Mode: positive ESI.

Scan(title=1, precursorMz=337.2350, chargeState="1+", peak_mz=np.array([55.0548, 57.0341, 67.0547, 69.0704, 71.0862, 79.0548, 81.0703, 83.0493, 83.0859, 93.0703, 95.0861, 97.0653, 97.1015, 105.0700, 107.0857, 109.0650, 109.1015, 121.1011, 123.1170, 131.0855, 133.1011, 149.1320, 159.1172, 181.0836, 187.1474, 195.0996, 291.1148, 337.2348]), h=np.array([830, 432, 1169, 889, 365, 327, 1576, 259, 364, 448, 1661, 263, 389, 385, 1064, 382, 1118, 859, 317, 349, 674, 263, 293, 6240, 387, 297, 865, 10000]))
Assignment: Fragments with one fitting formula: 131.0855 C10H11+, 109.1015 C8H13+, 107.0857 C8H11+, 105.0700 C8H9+, 97.1015 C7H13+, 95.0861 C7H11+, 93.0703 C7H9+, 83.0859 C6H11+, 81.0703 C6H9+, 79.0548 C6H7+, 71.0862 C5H11+, 69.0704 C5H9+, 67.0547 C5H7+, 57.0341 C3H5O+, 55.0548 C4H7+. Formula: undetermined. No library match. tR 5.4 min.

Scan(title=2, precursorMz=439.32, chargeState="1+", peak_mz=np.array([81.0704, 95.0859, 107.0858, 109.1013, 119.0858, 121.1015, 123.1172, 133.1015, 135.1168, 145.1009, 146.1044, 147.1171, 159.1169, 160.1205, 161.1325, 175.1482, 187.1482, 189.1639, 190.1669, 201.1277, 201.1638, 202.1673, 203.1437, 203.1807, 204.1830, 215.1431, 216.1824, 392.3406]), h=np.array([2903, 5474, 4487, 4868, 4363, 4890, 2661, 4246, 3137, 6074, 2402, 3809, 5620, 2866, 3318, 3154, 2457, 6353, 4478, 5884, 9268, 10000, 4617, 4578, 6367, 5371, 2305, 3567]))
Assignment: Fragments with one fitting formula: 161.1325 C12H17+, 119.0858 C9H11+, 109.1013 C8H13+, 107.0858 C8H11+, 95.0859 C7H11+, 81.0704 C6H9+. Formula: undetermined. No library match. tR 5.4 min.

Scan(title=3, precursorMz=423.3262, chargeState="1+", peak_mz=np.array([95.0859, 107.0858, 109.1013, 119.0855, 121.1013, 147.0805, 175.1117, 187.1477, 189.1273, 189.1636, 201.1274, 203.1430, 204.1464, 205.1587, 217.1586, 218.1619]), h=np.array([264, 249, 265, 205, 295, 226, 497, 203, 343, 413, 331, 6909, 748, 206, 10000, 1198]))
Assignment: Formula: undetermined. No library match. tR 5.4 min.

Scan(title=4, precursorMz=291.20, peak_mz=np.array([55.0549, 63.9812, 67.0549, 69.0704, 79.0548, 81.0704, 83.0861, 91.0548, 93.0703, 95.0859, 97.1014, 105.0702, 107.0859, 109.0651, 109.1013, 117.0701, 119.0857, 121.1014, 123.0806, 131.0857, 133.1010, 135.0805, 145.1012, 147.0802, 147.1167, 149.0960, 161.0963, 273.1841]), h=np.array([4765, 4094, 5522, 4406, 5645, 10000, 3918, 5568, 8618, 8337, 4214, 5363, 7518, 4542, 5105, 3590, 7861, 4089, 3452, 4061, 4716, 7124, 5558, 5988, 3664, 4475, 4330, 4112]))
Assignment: Fragments with one fitting formula: 97.1014 C7H13+, 91.0548 C7H7+, 83.0861 C6H11+, 81.0704 C6H9+, 79.0548 C6H7+, 69.0704 C5H9+, 67.0549 C5H7+, 55.0549 C4H7+. Formula: undetermined. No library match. tR 5.4 min.

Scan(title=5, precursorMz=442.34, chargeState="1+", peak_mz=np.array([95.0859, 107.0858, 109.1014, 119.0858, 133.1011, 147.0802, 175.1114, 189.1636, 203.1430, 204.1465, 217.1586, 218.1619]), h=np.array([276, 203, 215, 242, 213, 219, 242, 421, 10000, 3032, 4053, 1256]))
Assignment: Ion C29H45O3+, likely [M+H]+ of C29H44O3; structure open. Class: Prenol lipids. The selected precursor is its M+1 isotope peak. tR 5.4 min.

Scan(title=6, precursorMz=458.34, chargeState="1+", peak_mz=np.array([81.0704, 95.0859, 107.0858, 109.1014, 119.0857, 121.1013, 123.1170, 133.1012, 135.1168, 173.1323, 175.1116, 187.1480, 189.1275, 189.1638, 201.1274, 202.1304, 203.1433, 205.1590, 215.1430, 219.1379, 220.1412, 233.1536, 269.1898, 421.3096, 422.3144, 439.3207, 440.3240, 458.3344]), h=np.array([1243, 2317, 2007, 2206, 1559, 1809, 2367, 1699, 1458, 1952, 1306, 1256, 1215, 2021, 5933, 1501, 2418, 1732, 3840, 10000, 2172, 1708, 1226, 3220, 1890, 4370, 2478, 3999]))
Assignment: Fragments with one fitting formula: 173.1323 C13H17+, 119.0857 C9H11+, 109.1014 C8H13+, 107.0858 C8H11+, 95.0859 C7H11+, 81.0704 C6H9+. Formula: undetermined. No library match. tR 5.4 min.

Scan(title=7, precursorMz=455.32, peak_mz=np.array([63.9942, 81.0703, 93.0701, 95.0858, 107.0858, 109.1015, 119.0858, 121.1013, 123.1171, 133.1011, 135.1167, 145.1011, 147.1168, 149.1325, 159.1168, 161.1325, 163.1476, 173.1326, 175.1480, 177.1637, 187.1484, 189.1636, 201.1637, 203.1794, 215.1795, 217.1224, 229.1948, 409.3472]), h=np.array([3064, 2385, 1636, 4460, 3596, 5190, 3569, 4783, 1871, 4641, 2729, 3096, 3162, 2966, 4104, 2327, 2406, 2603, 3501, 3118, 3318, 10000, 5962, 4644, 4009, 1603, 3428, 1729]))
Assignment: Fragments with one fitting formula: 173.1326 C13H17+, 163.1476 C12H19+, 161.1325 C12H17+, 149.1325 C11H17+, 119.0858 C9H11+, 109.1015 C8H13+, 107.0858 C8H11+, 95.0858 C7H11+, 93.0701 C7H9+, 81.0703 C6H9+. Formula: undetermined. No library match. tR 5.4 min.

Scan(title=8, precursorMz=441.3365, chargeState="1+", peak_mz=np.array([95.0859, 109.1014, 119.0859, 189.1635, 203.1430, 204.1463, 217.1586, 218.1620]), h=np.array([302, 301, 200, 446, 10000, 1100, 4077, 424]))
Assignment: Formula: undetermined. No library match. tR 5.4 min.

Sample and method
Species: Euphorbiaceae
Instrument: Q-Exactive Plus
Preparation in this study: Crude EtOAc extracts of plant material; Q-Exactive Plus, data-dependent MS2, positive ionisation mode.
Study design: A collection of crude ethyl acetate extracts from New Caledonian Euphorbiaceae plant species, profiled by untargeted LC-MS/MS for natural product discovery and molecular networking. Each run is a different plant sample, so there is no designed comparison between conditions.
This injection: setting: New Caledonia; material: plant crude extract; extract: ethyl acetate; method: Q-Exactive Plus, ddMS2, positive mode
Data set: New Caledonian Euphorbiaceae part1
Tags: euphorbiaceae, new-caledonia
